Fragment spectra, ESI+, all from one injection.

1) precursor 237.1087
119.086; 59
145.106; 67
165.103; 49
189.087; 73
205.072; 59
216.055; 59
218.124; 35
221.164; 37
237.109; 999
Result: Best ion formula, uncertain: C11H18NaO4+. This ion alone may not settle the call. RT 3.7 min.

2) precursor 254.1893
105.032; 18
128.122; 24
129.089; 16
133.093; 27
149.135; 21
156.079; 15 C11H10N+ (C7H14 lost)
179.066; 21
192.083; 25
194.093; 15
203.047; 11
208.092; 17
209.116; 37
209.159; 27
224.142; 256 C16H18N+ (C2H6 lost)
225.145; 25
226.159; 20 C16H20N+ (C2H4 lost)
235.129; 13
237.066; 8
238.159; 24 C17H20N+ (CH4 lost)
243.101; 26
245.102; 21
254.190; 999 C18H24N+ (precursor)
Result: Best ion formula, uncertain: C18H24N+. A better scan would help confirm this. RT 3.7 min.

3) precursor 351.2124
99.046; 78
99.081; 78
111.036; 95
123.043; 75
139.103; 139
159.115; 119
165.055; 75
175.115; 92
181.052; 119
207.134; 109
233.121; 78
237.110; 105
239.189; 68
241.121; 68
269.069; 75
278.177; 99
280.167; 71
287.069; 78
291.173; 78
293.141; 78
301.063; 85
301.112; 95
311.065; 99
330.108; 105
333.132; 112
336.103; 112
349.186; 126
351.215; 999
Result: Best ion formula, uncertain: C20H31O5+. A better scan would help confirm this. RT 3.8 min.

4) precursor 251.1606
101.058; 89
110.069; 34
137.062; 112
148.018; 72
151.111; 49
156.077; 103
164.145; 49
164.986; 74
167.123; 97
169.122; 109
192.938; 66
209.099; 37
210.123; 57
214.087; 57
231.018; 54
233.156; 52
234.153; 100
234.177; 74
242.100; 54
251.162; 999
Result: Best ion formula, uncertain: C15H23O3+. A better scan would help confirm this. RT 3.9 min.

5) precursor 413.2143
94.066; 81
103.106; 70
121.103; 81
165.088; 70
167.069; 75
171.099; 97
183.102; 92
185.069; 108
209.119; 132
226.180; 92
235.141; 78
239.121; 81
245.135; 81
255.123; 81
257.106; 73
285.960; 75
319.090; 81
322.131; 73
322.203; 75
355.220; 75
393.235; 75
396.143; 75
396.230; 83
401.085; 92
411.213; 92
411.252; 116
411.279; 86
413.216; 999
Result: Ion formula C19H34NaO8+; adduct and structure open. This ion alone may not settle the call. RT 3.9 min.

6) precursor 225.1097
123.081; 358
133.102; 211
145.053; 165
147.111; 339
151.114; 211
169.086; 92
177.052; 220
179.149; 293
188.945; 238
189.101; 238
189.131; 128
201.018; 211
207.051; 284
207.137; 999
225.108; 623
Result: Best ion formula, uncertain: C10H18NaO4+. This ion alone may not settle the call. Much of the strong signal is not assigned to this ion. RT 3.9 min.

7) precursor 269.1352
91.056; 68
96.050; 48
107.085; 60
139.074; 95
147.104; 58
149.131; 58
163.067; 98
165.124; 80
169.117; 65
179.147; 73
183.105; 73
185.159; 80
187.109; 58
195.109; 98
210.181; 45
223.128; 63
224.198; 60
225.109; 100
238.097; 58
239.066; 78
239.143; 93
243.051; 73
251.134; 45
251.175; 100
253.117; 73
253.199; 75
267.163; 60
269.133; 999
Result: Best ion formula, uncertain: C12H22NaO5+. This ion alone may not settle the call. RT 3.9 min.

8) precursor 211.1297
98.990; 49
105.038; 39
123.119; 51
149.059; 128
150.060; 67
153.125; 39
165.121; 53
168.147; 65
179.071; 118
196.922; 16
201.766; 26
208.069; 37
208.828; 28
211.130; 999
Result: Ion formula C10H20NaO3+; adduct and structure open. This ion alone may not settle the call. RT 4.0 min.

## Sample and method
Sample origin: Homo sapiens
MS platform: maXis
Method: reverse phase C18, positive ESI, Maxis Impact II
Material: skin swab, chest
Time: Week 8
Clinical group: healthy
Dataset: Lululemon clothes study
